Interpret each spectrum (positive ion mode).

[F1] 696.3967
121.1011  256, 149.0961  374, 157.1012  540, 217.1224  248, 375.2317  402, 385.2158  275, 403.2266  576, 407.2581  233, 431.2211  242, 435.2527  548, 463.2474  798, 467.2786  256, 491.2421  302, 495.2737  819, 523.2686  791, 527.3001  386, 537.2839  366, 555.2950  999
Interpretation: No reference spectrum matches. Formula: undetermined. Fragments with one fitting formula: 157.1012 C12H13+, 149.0961 C10H13O+, 121.1011 C9H13+. tR 5.9 min.

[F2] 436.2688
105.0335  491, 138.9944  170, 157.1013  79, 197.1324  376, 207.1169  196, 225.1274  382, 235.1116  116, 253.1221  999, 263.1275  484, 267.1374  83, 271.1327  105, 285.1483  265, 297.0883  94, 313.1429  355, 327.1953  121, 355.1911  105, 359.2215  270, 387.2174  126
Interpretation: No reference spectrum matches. Formula: undetermined. Fragments with one fitting formula: 157.1013 C12H13+. tR 5.9 min.

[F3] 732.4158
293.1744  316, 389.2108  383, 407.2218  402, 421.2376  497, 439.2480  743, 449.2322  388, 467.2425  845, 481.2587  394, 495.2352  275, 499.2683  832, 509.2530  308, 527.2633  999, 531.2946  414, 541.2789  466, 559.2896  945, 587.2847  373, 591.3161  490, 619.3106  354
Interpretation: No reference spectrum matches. Formula: undetermined. tR 6.0 min.

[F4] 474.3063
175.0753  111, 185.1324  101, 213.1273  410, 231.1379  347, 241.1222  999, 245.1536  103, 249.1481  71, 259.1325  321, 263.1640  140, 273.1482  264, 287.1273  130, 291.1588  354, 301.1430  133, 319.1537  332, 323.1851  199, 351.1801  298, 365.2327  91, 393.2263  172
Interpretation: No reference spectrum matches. Formula: undetermined. tR 6.0 min.

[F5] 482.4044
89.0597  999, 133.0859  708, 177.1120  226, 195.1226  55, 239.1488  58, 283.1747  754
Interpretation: Ion C25H56NO7+, likely [M+NH4]+ of C25H52O7; structure open. Class: Organooxygen compounds. Estimated probability 0.89. tR 6.0 min.
Assigned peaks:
  283.1747 = C12H27O7+
  239.1488 = C10H23O6+
  195.1226 = C8H19O5+
Ranked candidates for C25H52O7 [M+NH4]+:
  CCCCCCCCCCCCCOCCOCCOCCOCCOCCOCCO, p=0.27
  CCCCCCCCCCCC(C)OCCOCCOCCOCCOCCOCCO (in silico), p=0.08
  not listed, p=0.65

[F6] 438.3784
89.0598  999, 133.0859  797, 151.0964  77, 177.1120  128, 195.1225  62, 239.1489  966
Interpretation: Ion C23H52NO6+, likely [M+NH4]+ of C23H48O6; structure open. Estimated probability 0.89. tR 6.0 min.
Assigned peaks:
  239.1489 = C10H23O6+
  195.1225 = C8H19O5+
  151.0964 = C6H15O4+
Ranked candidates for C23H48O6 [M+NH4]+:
  2-[2-[2-[2-(2-tridecoxyethoxy)ethoxy]ethoxy]ethoxy]ethanol, CCCCCCCCCCCCCOCCOCCOCCOCCOCCO, p=0.20
  CCCCCCCCCCCC(C)OCCOCCOCCOCCOCCO (in silico), p=0.11
  not listed, p=0.69

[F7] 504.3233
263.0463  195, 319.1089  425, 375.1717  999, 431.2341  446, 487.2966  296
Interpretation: [M+NH4]+ of C29H43O4P; best candidate, uncertain: CC(C)(C)c1cc2c(c(C(C)(C)C)c1)OP(=O)(O)Oc1c(cc(C(C)(C)C)cc1C(C)(C)C)C2. Estimated probability 0.63. tR 6.0 min.
Assigned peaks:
  487.2966 = C29H44O4P+ (loss of NH3)
  431.2341 = C25H36O4P+ (loss of C4H11N)
  375.1717 = C21H28O4P+
  319.1089 = C17H20O4P+
  263.0463 = C13H12O4P+
Ranked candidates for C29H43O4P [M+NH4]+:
  CC(C)(C)c1cc2c(c(C(C)(C)C)c1)OP(=O)(O)Oc1c(cc(C(C)(C)C)cc1C(C)(C)C)C2, p=0.63
  not listed, p=0.37

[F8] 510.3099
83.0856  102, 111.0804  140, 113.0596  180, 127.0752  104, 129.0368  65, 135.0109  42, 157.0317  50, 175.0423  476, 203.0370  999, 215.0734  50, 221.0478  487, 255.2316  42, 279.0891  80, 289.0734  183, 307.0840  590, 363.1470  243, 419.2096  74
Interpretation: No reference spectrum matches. Formula: undetermined. Fragments with one fitting formula: 127.0752 C7H11O2+, 113.0596 C6H9O2+, 111.0804 C7H11O+, 83.0856 C6H11+. tR 6.1 min.

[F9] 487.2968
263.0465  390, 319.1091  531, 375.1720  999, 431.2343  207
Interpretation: [M+H]+ of C29H43O4P; best candidate, uncertain: CC(C)(C)c1cc2c(c(C(C)(C)C)c1)OP(=O)(O)Oc1c(cc(C(C)(C)C)cc1C(C)(C)C)C2. Estimated probability 0.54. tR 6.1 min.
Assigned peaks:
  431.2343 = C25H36O4P+ (loss of C4H8)
  375.1720 = C21H28O4P+
  319.1091 = C17H20O4P+
  263.0465 = C13H12O4P+
Ranked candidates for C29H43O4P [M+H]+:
  CC(C)(C)c1cc2c(c(C(C)(C)C)c1)OP(=O)(O)Oc1c(cc(C(C)(C)C)cc1C(C)(C)C)C2, p=0.54
  CC(C)(C)c1ccc2c(C(C)(C)C)c1Cc1c(C(C)(C)C)ccc(c1C(C)(C)C)OP(=O)(O)O2, p=0.04
  COP1(=O)Oc2c(cc(C(C)(C)C)cc2C(C)(C)C)-c2cc(C(C)(C)C)cc(C(C)(C)C)c2O1, p=0.04
  CC(C)(C)c1cc2c(c(C(C)(C)C)c1)Cc1c(cc(C(C)(C)C)cc1C(C)(C)C)OP(=O)(O)O2, p=0.04
  not listed, p=0.34

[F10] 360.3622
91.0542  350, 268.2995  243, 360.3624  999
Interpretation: Cetalkonium, CCCCCCCCCCCCCCCC[N+](C)(C)Cc1ccccc1 or a close isomer (C25H46N, [M]+). Class: Benzene and substituted derivatives. Estimated probability 0.97. tR 6.2 min.
Assigned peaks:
  360.3624 = C25H46N+ precursor
  268.2995 = C18H38N+ (loss of C7H8)
  91.0542 = C7H7+
Ranked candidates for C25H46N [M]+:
  Cetalkonium, CCCCCCCCCCCCCCCC[N+](C)(C)Cc1ccccc1, p=0.97
  not listed, p=0.03

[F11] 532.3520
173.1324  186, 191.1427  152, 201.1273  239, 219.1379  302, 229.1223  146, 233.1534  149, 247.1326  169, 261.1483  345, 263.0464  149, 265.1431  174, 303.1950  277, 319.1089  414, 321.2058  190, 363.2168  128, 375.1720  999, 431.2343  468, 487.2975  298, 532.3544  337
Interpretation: Tentative composition C24H54NO9S+. This scan alone may not settle the call. tR 6.2 min.

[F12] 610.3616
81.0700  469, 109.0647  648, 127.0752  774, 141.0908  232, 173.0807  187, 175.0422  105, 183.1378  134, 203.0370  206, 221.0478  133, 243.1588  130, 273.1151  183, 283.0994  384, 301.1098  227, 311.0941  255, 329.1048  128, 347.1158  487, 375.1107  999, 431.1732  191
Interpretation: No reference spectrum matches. Formula: undetermined. Fragments with one fitting formula: 141.0908 C8H13O2+, 127.0752 C7H11O2+, 109.0647 C7H9O+, 81.0700 C6H9+. tR 6.2 min.

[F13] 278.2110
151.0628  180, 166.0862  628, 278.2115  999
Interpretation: [M+H]+ of C17H27NO2; best candidate, uncertain: 2-Ethylhexyl 4-(dimethylamino)benzoate, CCCCC(CC)COC(=O)c1ccc(N(C)C)cc1. Class: Benzene and substituted derivatives. Estimated probability 0.60. tR 6.3 min.
Assigned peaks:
  278.2115 = C17H28NO2+ precursor
  166.0862 = C9H12NO2+
  151.0628 = C8H9NO2+•
Ranked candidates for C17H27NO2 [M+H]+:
  2-Ethylhexyl 4-(dimethylamino)benzoate, CCCCC(CC)COC(=O)c1ccc(N(C)C)cc1, p=0.60
  Terbucarb, CNC(=O)Oc1c(C(C)(C)C)cc(C)cc1C(C)(C)C, p=0.20
  octyl 4-(dimethylamino)benzoate, CCCCCCCCOC(=O)c1ccc(N(C)C)cc1, p=0.04
  not listed, p=0.16

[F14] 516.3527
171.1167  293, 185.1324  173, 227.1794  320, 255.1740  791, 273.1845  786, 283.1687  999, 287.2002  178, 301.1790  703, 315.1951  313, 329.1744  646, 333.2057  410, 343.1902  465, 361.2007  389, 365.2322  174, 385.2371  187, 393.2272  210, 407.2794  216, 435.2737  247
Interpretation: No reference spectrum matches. Formula: undetermined. Fragments with one fitting formula: 171.1167 C13H15+. tR 6.3 min.

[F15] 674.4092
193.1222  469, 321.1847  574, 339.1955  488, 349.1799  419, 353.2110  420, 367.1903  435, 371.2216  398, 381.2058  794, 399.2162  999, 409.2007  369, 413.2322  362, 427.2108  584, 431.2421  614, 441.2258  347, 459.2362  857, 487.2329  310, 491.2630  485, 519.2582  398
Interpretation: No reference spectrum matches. Formula: undetermined. tR 6.4 min.

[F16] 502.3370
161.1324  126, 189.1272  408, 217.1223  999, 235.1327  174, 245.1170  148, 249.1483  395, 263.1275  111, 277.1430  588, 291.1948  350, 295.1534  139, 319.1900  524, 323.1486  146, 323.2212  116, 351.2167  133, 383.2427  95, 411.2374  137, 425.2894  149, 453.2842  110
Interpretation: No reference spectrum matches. Formula: undetermined. Fragments with one fitting formula: 161.1324 C12H17+. tR 6.4 min.

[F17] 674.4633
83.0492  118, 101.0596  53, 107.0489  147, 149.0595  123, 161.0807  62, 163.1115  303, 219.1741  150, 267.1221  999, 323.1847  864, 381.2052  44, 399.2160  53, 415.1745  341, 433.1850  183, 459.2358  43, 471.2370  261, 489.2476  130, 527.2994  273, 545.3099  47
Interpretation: [M+NH4]+ of C39H60O8, probably CC(C)(C)c1cc(CCC(=O)OCC(CO)(CO)COC(=O)CCc2cc(C(C)(C)C)c(O)c(C(C)(C)C)c2)cc(C(C)(C)C)c1O. Estimated probability 0.77. tR 6.4 min.
Assigned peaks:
  545.3099 = C31H45O8+
  489.2476 = C27H37O8+
  459.2358 = C26H35O7+
  433.1850 = C23H29O8+
  399.2160 = C24H31O5+
  323.1847 = C18H27O5+
  267.1221 = C14H19O5+
  219.1741 = C15H23O+ (*Cc1cc(C(C)(C)C)c(O)c(C(C)(C)C)c1)
  163.1115 = C11H15O+
  161.0807 = C7H13O4+
  149.0595 = C9H9O2+
  107.0489 = C7H7O+ hydroxybenzyl
  101.0596 = C5H9O2+
  83.0492 = C5H7O+
Ranked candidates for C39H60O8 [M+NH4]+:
  CC(C)(C)c1cc(CCC(=O)OCC(CO)(CO)COC(=O)CCc2cc(C(C)(C)C)c(O)c(C(C)(C)C)c2)cc(C(C)(C)C)c1O, p=0.77
  not listed, p=0.23

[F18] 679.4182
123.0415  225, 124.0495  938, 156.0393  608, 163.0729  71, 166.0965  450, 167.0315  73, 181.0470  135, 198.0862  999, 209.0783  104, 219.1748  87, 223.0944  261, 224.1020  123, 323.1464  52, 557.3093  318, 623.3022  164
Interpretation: Tentative composition C39H60NaO8+. This scan alone may not settle the call. Estimated probability 0.71. tR 6.4 min.
Assigned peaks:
  323.1464 = C15H24NaO6+
  223.0944 = C10H16NaO4+
  219.1748 = C15H23O+
  209.0783 = C9H14NaO4+
  181.0470 = C7H10NaO4+
  167.0315 = C6H8NaO4+
  163.0729 = C8H12NaO2+
  123.0415 = C5H8NaO2+

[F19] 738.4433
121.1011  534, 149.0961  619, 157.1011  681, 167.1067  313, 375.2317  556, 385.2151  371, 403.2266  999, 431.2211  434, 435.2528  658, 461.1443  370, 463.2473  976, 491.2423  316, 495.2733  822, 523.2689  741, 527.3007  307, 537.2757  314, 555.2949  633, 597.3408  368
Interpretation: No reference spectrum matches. Formula: undetermined. Fragments with one fitting formula: 157.1011 C12H13+, 149.0961 C10H13O+, 121.1011 C9H13+. tR 6.4 min.

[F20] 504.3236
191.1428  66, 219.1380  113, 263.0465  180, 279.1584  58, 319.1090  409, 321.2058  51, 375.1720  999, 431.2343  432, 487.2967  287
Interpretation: [M+NH4]+ of C29H43O4P; best candidate, uncertain: CC(C)(C)c1cc2c(c(C(C)(C)C)c1)OP(=O)(O)Oc1c(cc(C(C)(C)C)cc1C(C)(C)C)C2. Estimated probability 0.62. tR 6.5 min.
Assigned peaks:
  487.2967 = C29H44O4P+ (loss of NH3)
  431.2343 = C25H36O4P+ (loss of C4H11N)
  375.1720 = C21H28O4P+
  319.1090 = C17H20O4P+
  263.0465 = C13H12O4P+
  191.1428 = C13H19O+
Ranked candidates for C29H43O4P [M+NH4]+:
  CC(C)(C)c1cc2c(c(C(C)(C)C)c1)OP(=O)(O)Oc1c(cc(C(C)(C)C)cc1C(C)(C)C)C2, p=0.62
  not listed, p=0.38

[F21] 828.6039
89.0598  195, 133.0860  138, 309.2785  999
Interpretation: Tentatively CCCCCCCCC=CCCCCCCCC(=O)OCCOCCOCCOCCOCCOCCOCCOCCOCCOCCOCCOCCO or a related isomer (C42H82O14, [M+NH4]+). Estimated probability 0.68. tR 6.6 min.
Assigned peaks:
  309.2785 = C20H37O2+
  133.0860 = C6H13O3+
  89.0598 = C4H9O2+
Ranked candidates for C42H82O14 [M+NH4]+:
  CCCCCCCCC=CCCCCCCCC(=O)OCCOCCOCCOCCOCCOCCOCCOCCOCCOCCOCCOCCO, p=0.68
  not listed, p=0.32

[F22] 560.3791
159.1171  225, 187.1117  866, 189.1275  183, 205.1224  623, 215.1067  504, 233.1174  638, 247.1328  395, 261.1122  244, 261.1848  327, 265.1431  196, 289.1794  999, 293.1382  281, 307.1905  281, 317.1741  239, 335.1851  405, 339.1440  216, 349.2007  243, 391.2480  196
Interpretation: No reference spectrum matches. Formula: undetermined. Fragments with one fitting formula: 159.1171 C12H15+. tR 6.7 min.

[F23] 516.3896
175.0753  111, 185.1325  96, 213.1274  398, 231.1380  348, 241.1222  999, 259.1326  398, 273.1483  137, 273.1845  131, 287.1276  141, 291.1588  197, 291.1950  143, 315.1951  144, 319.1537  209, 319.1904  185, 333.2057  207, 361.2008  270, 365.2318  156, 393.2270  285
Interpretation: Tentative composition C28H54NO7+. tR 6.7 min.
Assigned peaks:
  273.1845 = C18H25O2+
  273.1483 = C17H21O3+
  259.1326 = C16H19O3+
  241.1222 = C16H17O2+
  231.1380 = C15H19O2+
  213.1274 = C15H17O+
  185.1325 = C14H17+
  175.0753 = C11H11O2+

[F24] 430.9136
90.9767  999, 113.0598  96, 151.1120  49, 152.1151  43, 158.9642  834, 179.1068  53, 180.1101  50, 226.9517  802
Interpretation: Likely salt cluster ion: C6H6O12Na7+. Estimated probability 0.84. tR 6.9 min.

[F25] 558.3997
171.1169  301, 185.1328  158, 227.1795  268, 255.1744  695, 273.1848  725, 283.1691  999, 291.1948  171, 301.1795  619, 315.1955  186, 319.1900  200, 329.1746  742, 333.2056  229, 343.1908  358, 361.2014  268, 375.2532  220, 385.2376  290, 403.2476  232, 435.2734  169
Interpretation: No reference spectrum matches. Formula: undetermined. Fragments with one fitting formula: 171.1169 C13H15+. tR 7.0 min.

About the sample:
Organism: Homo sapiens
Instrument: Q Exactive
Preparation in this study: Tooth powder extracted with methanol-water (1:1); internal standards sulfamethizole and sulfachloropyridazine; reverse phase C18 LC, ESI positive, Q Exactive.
Material: tooth powder
Extract: methanol-water (1:1)
Clinical group: no disease reported
Method: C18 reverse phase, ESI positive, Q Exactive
Dataset: phase2 1000 teeth
Keywords: Teeth, Stains
Accession: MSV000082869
